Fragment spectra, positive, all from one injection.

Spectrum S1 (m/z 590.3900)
{"peaks": {"227.1279": [100, "C12H19O4+"], "137.0598": [53, "C8H9O2+"], "125.0961": 50, "189.1121": [38, "C9H17O4+"], "245.1382": [35, "C12H21O5+"], "399.2379": [34, "C21H35O7+"], "97.1012": [30, "C7H13+"], "109.1012": [20, "C8H13+"], "95.0855": [18, "C7H11+"], "247.0599": [17, "C13H11O5+"]}}
Assignment: Best ion formula, uncertain: C30H56NO10+. This ion alone may not settle the call. Estimated probability 0.71. Elutes at 3.6 min.

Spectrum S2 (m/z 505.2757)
{"peaks": {"317.1720": [100, "C17H26NaO4+"], "505.2707": 36, "318.1755": 17, "125.0960": 15, "107.0855": [12, "C8H11+"], "95.0855": [12, "C7H11+"], "109.1011": [11, "C8H13+"], "93.0698": [11, "C7H9+"], "81.0700": [10, "C6H9+"], "123.0805": 9}}
Assignment: C26H42NaO8+; most likely C26H42O8 as [M+Na]+. No structure assigned. This scan alone may not settle the call. Estimated probability 0.86. Elutes at 3.6 min.

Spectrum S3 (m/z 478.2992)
{"peaks": {"125.0962": 100, "227.1278": [59, "C12H19O4+"], "245.1378": [52, "C12H21O5+"], "107.0856": [52, "C8H11+"], "97.1012": [40, "C7H13+"], "99.0441": [37, "C5H7O2+"], "95.0855": [37, "C7H11+"], "189.1119": [36, "C9H17O4+"], "93.0699": [34, "C7H9+"], "109.1012": [33, "C8H13+"]}}
Assignment: C23H44NO9+; most likely C23H40O9 as [M+NH4]+. No structure assigned. Estimated probability 0.79. Elutes at 3.6 min.

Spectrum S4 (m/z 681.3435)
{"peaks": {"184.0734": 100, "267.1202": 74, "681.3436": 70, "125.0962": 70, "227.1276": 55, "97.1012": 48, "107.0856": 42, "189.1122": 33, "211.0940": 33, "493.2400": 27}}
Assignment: By mass alone: 107.0856 C8H11+, 97.1012 C7H13+. Tentative formulas, best first: C33H54NaO13+ (score 0.14, explains 100%). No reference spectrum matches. Elutes at 3.6 min.

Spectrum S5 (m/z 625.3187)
{"peaks": {"625.3196": [100, "C30H50NaO12+ (precursor)"], "211.0942": [73, "C9H16NaO4+"], "437.2144": [55, "C21H34NaO8+"], "227.1280": [38, "C12H19O4+"], "125.0961": 33, "97.1012": [21, "C7H13+"], "189.1124": [18, "C9H17O4+"], "438.2174": 10, "107.0856": [10, "C8H11+"], "83.0857": [7, "C6H11+"]}}
Assignment: Best ion formula, uncertain: C30H50NaO12+. Elutes at 3.6 min.

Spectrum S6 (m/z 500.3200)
{"peaks": {"195.1016": [100, "C11H15O3+"], "125.0961": 98, "89.0598": [79, "C4H9O2+"], "183.1017": [79, "C10H15O3+"], "95.0855": [69, "C7H11+"], "295.1895": [68, "C17H27O4+"], "107.0856": [68, "C8H11+"], "167.1068": [66, "C10H15O2+"], "99.0441": [62, "C5H7O2+"], "151.1119": [59, "C10H15O+"]}}
Assignment: C26H46NO8+; most likely C26H42O8 as [M+NH4]+. No structure assigned. This scan alone may not settle the call. Estimated probability 0.85. Elutes at 3.6 min.

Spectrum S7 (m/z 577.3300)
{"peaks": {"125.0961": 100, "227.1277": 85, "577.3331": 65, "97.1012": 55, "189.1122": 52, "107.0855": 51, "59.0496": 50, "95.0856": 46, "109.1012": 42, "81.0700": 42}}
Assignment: By mass alone: 109.1012 C8H13+, 107.0855 C8H11+, 97.1012 C7H13+, 95.0856 C7H11+, 81.0700 C6H9+, 59.0496 C3H7O+. Tentative formulas, best first: C39H45O4+ (score 0.42, explains 96%); C31H49N2O6S+ (score 0.18, explains 100%). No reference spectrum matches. Elutes at 3.6 min.

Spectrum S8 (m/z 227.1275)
{"peaks": {"83.0857": [100, "C6H11+"], "109.1012": [81, "C8H13+"], "227.1278": [80, "C12H19O4+ (precursor)"], "125.0961": 59, "55.0547": [47, "C4H7+"], "151.1118": [45, "C10H15O+ loss of C2H4O3"], "123.0805": 39, "97.1012": [37, "C7H13+"], "209.1537": 37, "107.0855": [35, "C8H11+"]}}
Assignment: C12H19O4+; most likely C12H18O4 as [M+H]+. No structure assigned. Estimated probability 0.84. Elutes at 3.6 min.

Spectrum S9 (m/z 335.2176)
{"peaks": {"335.2189": [100, "C18H32NaO4+ (precursor)"], "95.0855": [17, "C7H11+"], "125.0961": 16, "107.0856": [16, "C8H11+"], "85.0649": [15, "C5H9O+"], "93.0699": [13, "C7H9+"], "123.0805": 13, "81.0700": [12, "C6H9+"], "99.0804": [12, "C6H11O+"], "317.2104": [11, "C18H30NaO3+ loss of H2O"]}}
Assignment: C18H32NaO4+; most likely C18H32O4 as [M+Na]+. No structure assigned. This scan alone may not settle the call. Estimated probability 0.87. Elutes at 3.6 min.

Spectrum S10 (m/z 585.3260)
{"peaks": {"89.0598": [100, "C4H9O2+"], "125.0962": 100, "97.1012": [75, "C7H13+"], "227.1277": [65, "C12H19O4+"], "133.0860": 64, "109.1012": [55, "C8H13+"], "107.0856": [55, "C8H11+"], "189.1122": [49, "C9H17O4+"], "95.0856": [49, "C7H11+"], "83.0857": [47, "C6H11+"]}}
Assignment: Best ion formula, uncertain: C30H49O11+. Elutes at 3.6 min.

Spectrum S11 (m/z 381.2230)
{"peaks": {"381.2244": [100, "C19H34NaO6+ (precursor)"], "95.0855": [51, "C7H11+"], "125.0961": 46, "107.0855": [46, "C8H11+"], "109.1012": [45, "C8H13+"], "127.1117": [44, "C8H15O+"], "93.0699": [43, "C7H9+"], "155.1067": [40, "C9H15O2+"], "81.0700": [38, "C6H9+"], "121.1012": 38}}
Assignment: Best ion formula, uncertain: C19H34NaO6+. This ion alone may not settle the call. Estimated probability 0.63. Elutes at 3.6 min.

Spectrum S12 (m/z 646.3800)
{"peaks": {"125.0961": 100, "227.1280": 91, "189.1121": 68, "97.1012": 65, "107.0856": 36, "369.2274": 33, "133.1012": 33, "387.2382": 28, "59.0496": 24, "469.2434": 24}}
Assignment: Tentative formulas, best first: C32H56NO12+ (score 0.56, explains 100%). If right, neutral C32H52O12, [M+NH4]+. Under C32H56NO12+: fragment formulas: 469.2434 C24H37O9+, 387.2382 C20H35O7+, 369.2274 C20H33O6+, 227.1280 C12H19O4+, 189.1121 C9H17O4+, 107.0856 C8H11+, 97.1012 C7H13+, 59.0496 C3H7O+. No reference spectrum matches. Elutes at 3.6 min.

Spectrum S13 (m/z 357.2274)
{"peaks": {"125.0961": 100, "83.0856": [74, "C6H11+"], "97.1012": [68, "C7H13+"], "357.2281": [64, "C19H33O6+ (precursor)"], "85.1013": [58, "C6H13+"], "57.0703": [53, "C4H9+"], "189.1123": [49, "C9H17O4+"], "113.0961": [46, "C7H13O+"], "95.0855": [40, "C7H11+"], "109.1012": [33, "C8H13+"]}}
Assignment: Best ion formula, uncertain: C19H33O6+. This ion alone may not settle the call. Estimated probability 0.51. Elutes at 3.6 min.

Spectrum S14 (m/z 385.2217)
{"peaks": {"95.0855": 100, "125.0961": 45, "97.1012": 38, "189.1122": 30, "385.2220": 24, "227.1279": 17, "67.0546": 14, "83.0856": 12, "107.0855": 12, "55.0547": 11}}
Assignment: Tentative formulas, best first: C20H33O7+ (score 0.77, explains 96%). Under C20H33O7+: fragments: 227.1279 C12H19O4+, 189.1122 C9H17O4+, 107.0855 C8H11+, 97.1012 C7H13+, 95.0855 C7H11+, 83.0856 C6H11+, 67.0546 C5H7+, 55.0547 C4H7+. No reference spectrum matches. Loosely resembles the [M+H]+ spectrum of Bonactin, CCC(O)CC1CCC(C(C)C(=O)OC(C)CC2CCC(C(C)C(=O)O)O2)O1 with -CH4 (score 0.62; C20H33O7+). Elutes at 3.6 min.

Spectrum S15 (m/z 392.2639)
{"peaks": {"201.1485": [100, "C11H21O3+"], "357.2276": [60, "C19H33O6+ loss of H2O + NH3"], "231.1224": [49, "C11H19O5+"], "213.1121": [47, "C11H17O4+"], "83.0856": [41, "C6H11+"], "127.1117": [34, "C8H15O+"], "175.0969": [33, "C8H15O4+"], "125.0961": 32, "57.0703": [32, "C4H9+"], "227.1277": 28}}
Assignment: Best ion formula, uncertain: C19H38NO7+. Elutes at 3.6 min.

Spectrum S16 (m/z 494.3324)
{"peaks": {"385.2221": 100, "95.0855": [48, "C7H11+"], "227.1277": [34, "C12H19O4+"], "125.0961": 32, "109.1012": [21, "C8H13+"], "189.1122": [21, "C9H17O4+"], "386.2256": 21, "97.1012": [17, "C7H13+"], "107.0855": [15, "C8H11+"], "83.0856": [14, "C6H11+"]}}
Assignment: Best ion formula, uncertain: C24H48NO9+. This ion alone may not settle the call. Estimated probability 0.57. Elutes at 3.7 min.

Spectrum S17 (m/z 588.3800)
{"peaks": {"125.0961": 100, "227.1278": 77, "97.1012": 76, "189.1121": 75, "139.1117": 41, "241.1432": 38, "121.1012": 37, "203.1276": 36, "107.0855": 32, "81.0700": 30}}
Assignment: By mass alone: 107.0855 C8H11+, 97.1012 C7H13+, 81.0700 C6H9+. Tentative formulas, best first: C34H55NO5P+ (score 0.21, explains 100%). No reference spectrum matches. Elutes at 3.7 min.

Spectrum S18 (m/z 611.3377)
{"peaks": {"125.0961": 100, "611.3395": [99, "C30H52NaO11+ (precursor)"], "107.0855": [75, "C8H11+"], "99.0440": [56, "C5H7O2+"], "95.0855": [55, "C7H11+"], "93.0699": [54, "C7H9+"], "123.0804": 47, "227.1272": [45, "C12H19O4+"], "109.0649": [45, "C7H9O+"], "97.1012": [45, "C7H13+"]}}
Assignment: Best ion formula, uncertain: C30H52NaO11+. Elutes at 3.7 min.

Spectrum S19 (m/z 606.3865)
{"peaks": {"227.1279": [100, "C12H19O4+"], "125.0961": 91, "189.1122": [78, "C9H17O4+"], "97.1012": [67, "C7H13+"], "241.1433": [47, "C13H21O4+"], "203.1277": [42, "C10H19O4+"], "139.1117": [40, "C9H15O+"], "245.1381": [37, "C12H21O5+"], "401.2545": [34, "C21H37O7+"], "107.0855": [32, "C8H11+"]}}
Assignment: Best ion formula, uncertain: C30H56NO11+. Elutes at 3.7 min.

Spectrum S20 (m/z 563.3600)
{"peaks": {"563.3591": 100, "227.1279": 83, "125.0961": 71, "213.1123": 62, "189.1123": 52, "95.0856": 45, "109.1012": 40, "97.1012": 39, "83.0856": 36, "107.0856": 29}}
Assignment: By mass alone: 109.1012 C8H13+, 107.0856 C8H11+, 97.1012 C7H13+, 95.0856 C7H11+, 83.0856 C6H11+. Tentative formulas, best first: C32H51O8+ (score 0.21, explains 100%). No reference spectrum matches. Elutes at 3.7 min.

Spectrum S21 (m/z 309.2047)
{"peaks": {"99.0805": [100, "C6H11O+"], "71.0858": [90, "C5H11+"], "193.1223": [71, "C12H17O2+"], "291.1948": [67, "C18H27O3+ loss of H2O"], "151.1118": [44, "C10H15O+"], "175.1118": [40, "C12H15O+"], "95.0855": [35, "C7H11+"], "123.0805": 32, "245.1899": [29, "C17H25O+ loss of CH2O2 + H2O"], "95.0491": [29, "C6H7O+"]}}
Assignment: Tentatively the lipid FA 18:4;O2 (C18H28O4, [M+H]+). Estimated probability 0.68. Elutes at 3.7 min.

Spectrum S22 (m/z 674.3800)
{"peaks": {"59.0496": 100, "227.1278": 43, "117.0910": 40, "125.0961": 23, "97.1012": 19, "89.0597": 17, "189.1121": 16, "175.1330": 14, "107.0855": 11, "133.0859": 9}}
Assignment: By mass alone: 117.0910 C6H13O2+, 107.0855 C8H11+, 97.1012 C7H13+, 89.0597 C4H9O2+, 59.0496 C3H7O+. Possible markers: 89.0597 (polyethylene glycol unit). No formula scored well. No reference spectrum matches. Elutes at 3.7 min.

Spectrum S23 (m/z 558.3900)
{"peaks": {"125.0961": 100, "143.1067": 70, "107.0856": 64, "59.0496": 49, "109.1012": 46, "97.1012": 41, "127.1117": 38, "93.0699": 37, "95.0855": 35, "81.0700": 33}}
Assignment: By mass alone: 143.1067 C8H15O2+, 127.1117 C8H15O+, 109.1012 C8H13+, 107.0856 C8H11+, 97.1012 C7H13+, 95.0855 C7H11+, 93.0699 C7H9+, 81.0700 C6H9+, 59.0496 C3H7O+. Tentative formulas, best first: C30H57NO6P+ (score 0.38, explains 100%); C32H52N3O5+ (score 0.11, explains 100%). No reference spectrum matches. Elutes at 3.7 min.

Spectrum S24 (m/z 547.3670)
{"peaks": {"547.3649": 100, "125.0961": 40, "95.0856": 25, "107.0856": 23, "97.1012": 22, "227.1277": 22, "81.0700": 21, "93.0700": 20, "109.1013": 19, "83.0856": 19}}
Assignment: By mass alone: 109.1013 C8H13+, 107.0856 C8H11+, 97.1012 C7H13+, 95.0856 C7H11+, 93.0700 C7H9+, 83.0856 C6H11+, 81.0700 C6H9+. Tentative formulas, best first: C29H55O7S+ (score 0.09, explains 100%). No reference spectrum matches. Elutes at 3.7 min.

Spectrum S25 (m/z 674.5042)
{"peaks": {"59.0496": [100, "C3H7O+"], "117.0910": [33, "C6H13O2+"], "227.1279": [21, "C12H19O4+"], "89.0598": [20, "C4H9O2+ (*COC(C)CO)"], "125.0961": 14, "133.0860": 12, "97.1013": [12, "C7H13+"], "175.1331": [11, "C9H19O3+"], "107.0856": [10, "C8H11+"], "81.0700": [9, "C6H9+"]}}
Assignment: [M+NH4]+ of C33H68O12, probably PPG (11), CC(O)COC(C)COC(C)COC(C)COC(C)COC(C)COC(C)COC(C)COC(C)COC(C)COC(C)CO. Likely class: Organooxygen compounds. This scan alone may not settle the call. Estimated probability 0.82. Elutes at 3.7 min.
Possible structures for C33H68O12 [M+NH4]+ (probability): PPG (11), CC(O)COC(C)COC(C)COC(C)COC(C)COC(C)COC(C)COC(C)COC(C)COC(C)COC(C)CO 0.82; not listed 0.18

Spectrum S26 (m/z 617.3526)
{"peaks": {"227.1279": [100, "C12H19O4+"], "125.0961": 74, "189.1121": [56, "C9H17O4+"], "97.1012": [52, "C7H13+"], "241.1434": [33, "C13H21O4+"], "411.2379": [30, "C22H35O7+"], "107.0855": [28, "C8H11+"], "121.1011": 24, "153.0910": [22, "C9H13O2+"], "429.2486": [21, "C22H37O8+"]}}
Assignment: Best ion formula, uncertain: C31H53O12+. Elutes at 3.7 min.

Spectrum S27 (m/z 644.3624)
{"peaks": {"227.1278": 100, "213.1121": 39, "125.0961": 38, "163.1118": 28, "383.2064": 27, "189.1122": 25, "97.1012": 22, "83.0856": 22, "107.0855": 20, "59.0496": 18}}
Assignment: By mass alone: 163.1118 C11H15O+, 107.0855 C8H11+, 97.1012 C7H13+, 83.0856 C6H11+, 59.0496 C3H7O+. Tentative formulas, best first: C32H54NO12+ (score 0.46, explains 100%). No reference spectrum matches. Elutes at 3.7 min.

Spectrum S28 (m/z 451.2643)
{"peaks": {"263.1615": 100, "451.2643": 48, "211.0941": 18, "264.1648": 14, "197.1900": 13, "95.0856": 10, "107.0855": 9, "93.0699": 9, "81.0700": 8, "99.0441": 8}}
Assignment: By mass alone: 107.0855 C8H11+, 99.0441 C5H7O2+, 95.0856 C7H11+, 93.0699 C7H9+, 81.0700 C6H9+. No formula scored well. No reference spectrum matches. Elutes at 3.7 min.

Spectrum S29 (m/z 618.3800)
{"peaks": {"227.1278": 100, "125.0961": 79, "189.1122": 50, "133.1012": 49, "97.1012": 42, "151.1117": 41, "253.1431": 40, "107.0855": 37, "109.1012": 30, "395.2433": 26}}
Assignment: By mass alone: 151.1117 C10H15O+, 109.1012 C8H13+, 107.0855 C8H11+, 97.1012 C7H13+. Tentative formulas, best first: C38H52NO6+ (score 0.23, explains 96%). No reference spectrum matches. Elutes at 3.7 min.

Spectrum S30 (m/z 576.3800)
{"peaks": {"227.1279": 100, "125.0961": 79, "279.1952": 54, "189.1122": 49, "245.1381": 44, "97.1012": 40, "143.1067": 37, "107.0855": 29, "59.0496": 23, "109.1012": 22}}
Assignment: By mass alone: 143.1067 C8H15O2+, 109.1012 C8H13+, 107.0855 C8H11+, 97.1012 C7H13+, 59.0496 C3H7O+. Tentative formulas, best first: C33H55NO5P+ (score 0.22, explains 96%). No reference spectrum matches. Elutes at 3.7 min.

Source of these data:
Species: Homo sapiens
Instrument: Q Exactive
Study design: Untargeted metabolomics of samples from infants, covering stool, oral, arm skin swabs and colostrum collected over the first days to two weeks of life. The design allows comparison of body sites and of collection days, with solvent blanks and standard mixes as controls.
Sample: extract: ethanol-water (9:1); method: C18 reverse phase, positive ESI, Q Exactive; time: day 5; material: oral cavity swab
Keywords: SEED, untargeted metabolomics, fecal
MassIVE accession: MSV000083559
